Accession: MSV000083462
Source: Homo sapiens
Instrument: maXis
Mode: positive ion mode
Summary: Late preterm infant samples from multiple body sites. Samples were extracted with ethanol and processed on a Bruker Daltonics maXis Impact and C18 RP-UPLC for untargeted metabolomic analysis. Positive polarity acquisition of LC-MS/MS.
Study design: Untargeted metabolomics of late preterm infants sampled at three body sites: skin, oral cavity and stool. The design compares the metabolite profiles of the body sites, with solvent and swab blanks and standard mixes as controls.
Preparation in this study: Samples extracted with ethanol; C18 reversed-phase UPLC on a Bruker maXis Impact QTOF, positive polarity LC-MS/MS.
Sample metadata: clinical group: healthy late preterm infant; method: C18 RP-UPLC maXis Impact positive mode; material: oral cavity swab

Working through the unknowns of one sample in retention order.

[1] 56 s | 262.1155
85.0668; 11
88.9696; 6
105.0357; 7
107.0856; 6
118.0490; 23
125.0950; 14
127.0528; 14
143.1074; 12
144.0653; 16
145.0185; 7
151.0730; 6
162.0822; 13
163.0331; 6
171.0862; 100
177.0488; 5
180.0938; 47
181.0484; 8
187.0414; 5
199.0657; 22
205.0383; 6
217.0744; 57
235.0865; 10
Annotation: Small ions: 118.0490 C4H8NO3+, 85.0668 C5H9O+.

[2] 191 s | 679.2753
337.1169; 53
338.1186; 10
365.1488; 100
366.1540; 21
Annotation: Formula candidates: C37H43O12+, score 0.29.

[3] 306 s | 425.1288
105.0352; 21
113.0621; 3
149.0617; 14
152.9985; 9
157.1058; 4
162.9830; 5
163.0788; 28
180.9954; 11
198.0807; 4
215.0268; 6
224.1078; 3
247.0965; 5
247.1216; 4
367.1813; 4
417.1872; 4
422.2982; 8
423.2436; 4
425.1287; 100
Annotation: Formula candidates: C21H21N4O4S+, score 0.08.

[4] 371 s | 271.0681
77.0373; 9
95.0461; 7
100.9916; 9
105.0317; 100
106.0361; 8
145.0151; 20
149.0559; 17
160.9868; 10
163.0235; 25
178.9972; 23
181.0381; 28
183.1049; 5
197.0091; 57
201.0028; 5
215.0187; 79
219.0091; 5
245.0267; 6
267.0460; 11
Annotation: Formula candidates: C9H11N4O6+, score 0.38.

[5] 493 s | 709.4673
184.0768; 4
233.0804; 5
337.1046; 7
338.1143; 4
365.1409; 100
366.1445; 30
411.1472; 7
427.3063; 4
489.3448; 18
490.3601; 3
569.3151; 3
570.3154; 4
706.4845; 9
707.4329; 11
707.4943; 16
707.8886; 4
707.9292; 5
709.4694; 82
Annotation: Formula candidates: C43H65O8+, score 0.13.
